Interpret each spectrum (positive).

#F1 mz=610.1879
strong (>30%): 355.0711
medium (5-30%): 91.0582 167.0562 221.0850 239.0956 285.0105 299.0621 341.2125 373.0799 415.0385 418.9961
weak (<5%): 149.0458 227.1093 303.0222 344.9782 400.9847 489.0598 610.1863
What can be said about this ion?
Likely siloxane background ion. Estimated probability 0.95. RT = 678 s CE 25.

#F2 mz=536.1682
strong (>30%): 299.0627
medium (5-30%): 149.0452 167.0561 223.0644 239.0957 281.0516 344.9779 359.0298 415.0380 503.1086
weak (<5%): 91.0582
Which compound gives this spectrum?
Likely siloxane background ion. Estimated probability 0.95. RT = 678 s CE 25.

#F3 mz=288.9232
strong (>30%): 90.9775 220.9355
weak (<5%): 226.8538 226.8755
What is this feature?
Likely inorganic or metal-containing ion. A better scan would help confirm this. Estimated probability 0.78. RT = 678 s CE 25.

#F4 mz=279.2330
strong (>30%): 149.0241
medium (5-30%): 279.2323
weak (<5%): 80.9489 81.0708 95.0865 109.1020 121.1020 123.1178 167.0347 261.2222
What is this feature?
Ion formula C18H31O2+; adduct and structure open. A better scan would help confirm this. Much of the strong signal is not assigned to this ion. The spectrum may be mixed. RT = 679 s CE 25.

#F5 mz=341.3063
strong (>30%): 83.0863 [C6H11+] 95.0866 [C7H11+] 97.1019 [C7H13+] 109.1020 [C8H13+] 245.2274 263.2379 281.2479 299.2594 341.3087 [precursor]
medium (5-30%): 81.0707 [C6H9+] 85.1021 [C6H13+] 90.9774 111.1177 [C8H15+] 123.1175 [C9H15+] 125.1335 [C9H17+] 133.1017 [C10H13+] 141.1282 [C9H17O+] 149.1334 [C11H17+] 155.1439 [C10H19O+] 249.1859 253.2523 267.1967
Identity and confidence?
Likely formula C21H40O3 ([M+H]+, ion C21H41O3+). Estimated probability 0.83. RT = 679 s CE 25.

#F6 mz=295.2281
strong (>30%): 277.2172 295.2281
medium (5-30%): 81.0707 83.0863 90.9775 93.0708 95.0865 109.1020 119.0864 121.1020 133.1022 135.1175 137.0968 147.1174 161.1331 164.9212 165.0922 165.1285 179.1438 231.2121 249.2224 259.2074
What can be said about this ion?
Likely formula C18H30O3 ([M+H]+, ion C18H31O3+). RT = 681 s CE 25.

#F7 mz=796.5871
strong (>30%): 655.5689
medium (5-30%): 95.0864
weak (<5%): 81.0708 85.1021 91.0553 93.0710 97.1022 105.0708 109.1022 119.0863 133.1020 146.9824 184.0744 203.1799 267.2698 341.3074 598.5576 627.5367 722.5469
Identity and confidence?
Ion formula C45H83NO8P+; adduct and structure open. RT = 681 s CE 25.

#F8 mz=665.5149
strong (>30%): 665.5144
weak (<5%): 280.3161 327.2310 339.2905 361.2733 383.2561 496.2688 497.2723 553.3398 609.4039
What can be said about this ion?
Ion formula C41H70NaO5+; adduct and structure open. A better scan would help confirm this. RT = 683 s CE 25.

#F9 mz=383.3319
strong (>30%): 383.3319 [precursor]
weak (<5%): 81.0708 [C6H9+] 95.0863 [C7H11+] 109.1021 [C8H13+] 135.1174 [C10H15+] 157.1022 [C12H13+] 164.9206 230.1218 236.0869 247.2412
Which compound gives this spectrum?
Likely formula C27H42O ([M+H]+, ion C27H43O+). Estimated probability 0.80. RT = 684 s CE 25.
Possible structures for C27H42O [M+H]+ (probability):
- 3,5-cholestadien-7-one, CC(C)CCCC(C)C1CCC2C3C(=O)C=C4C=CCCC4(C)C3CCC12C (10%)
- CC(C)CCCC(C)C1CCC2C3=CC=C4CC(=O)CCC4(C)C3CCC21C (10%)
- CC(C)CCCC(C)C1CCC2C3=CC(=O)C45CC4CCC5(C)C3CCC21C (10%)
- CC(C)CCCC(C)C1CCC2C3C(C=O)=C4C=CCCC4(C)C3CCC12C (6%)
- CC(C)CCCC(C)C1CCC2C3=CC(=O)C4CC=CCC4(C)C3CCC21C (6%)
- other (58%)

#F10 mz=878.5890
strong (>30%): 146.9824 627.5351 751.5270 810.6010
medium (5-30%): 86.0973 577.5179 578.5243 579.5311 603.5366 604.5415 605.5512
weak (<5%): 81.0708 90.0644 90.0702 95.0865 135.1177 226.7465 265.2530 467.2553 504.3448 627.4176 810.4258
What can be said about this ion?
Tentative composition C47H86NNaO10P+. Another ion of the same compound would help confirm this. RT = 684 s CE 25.

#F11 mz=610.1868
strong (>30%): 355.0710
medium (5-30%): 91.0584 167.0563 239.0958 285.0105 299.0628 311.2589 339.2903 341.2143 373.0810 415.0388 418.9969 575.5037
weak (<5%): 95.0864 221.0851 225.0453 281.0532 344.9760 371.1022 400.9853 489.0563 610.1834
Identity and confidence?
Likely siloxane background ion. Estimated probability 0.95. The spectrum may be mixed. RT = 684 s CE 25.

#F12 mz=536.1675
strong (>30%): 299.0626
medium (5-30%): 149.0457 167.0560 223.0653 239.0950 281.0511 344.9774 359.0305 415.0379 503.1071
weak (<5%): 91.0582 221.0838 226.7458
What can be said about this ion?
Likely siloxane background ion. Estimated probability 0.95. RT = 685 s CE 25.

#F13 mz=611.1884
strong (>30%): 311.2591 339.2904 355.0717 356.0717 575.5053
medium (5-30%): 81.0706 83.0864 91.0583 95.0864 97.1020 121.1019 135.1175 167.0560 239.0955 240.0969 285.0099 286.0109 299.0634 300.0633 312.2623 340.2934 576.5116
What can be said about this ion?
By mass alone: 135.1175 C10H15+, 121.1019 C9H13+, 97.1020 C7H13+, 95.0864 C7H11+, 83.0864 C6H11+, 81.0706 C6H9+. Formula: undetermined. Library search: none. The spectrum may be mixed. RT = 685 s CE 25.

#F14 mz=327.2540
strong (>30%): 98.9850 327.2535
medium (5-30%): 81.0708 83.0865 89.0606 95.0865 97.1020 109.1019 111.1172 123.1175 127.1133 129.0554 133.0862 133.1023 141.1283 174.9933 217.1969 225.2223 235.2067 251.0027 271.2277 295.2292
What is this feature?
Ion formula C19H35O4+; adduct and structure open. A better scan would help confirm this. RT = 685 s CE 25.

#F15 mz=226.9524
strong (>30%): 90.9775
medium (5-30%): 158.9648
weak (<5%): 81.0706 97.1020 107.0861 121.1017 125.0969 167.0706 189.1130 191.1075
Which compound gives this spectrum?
Reads as salt cluster ion (C3HO4F3Na3+). Estimated probability 0.97. RT = 685 s CE 25.

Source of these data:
Source: Mus musculus
Instrument: Thermo Q Exactive Plus Orbitrap
Study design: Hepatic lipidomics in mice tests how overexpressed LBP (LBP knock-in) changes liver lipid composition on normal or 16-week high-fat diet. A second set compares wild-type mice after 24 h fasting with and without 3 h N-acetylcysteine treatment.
Time: 16 weeks
Genotype: LBP overexpression knock-in (LBP KI/KI)
Method: positive mode, reversed phase C18
Treatment: normal diet
Material: liver
Data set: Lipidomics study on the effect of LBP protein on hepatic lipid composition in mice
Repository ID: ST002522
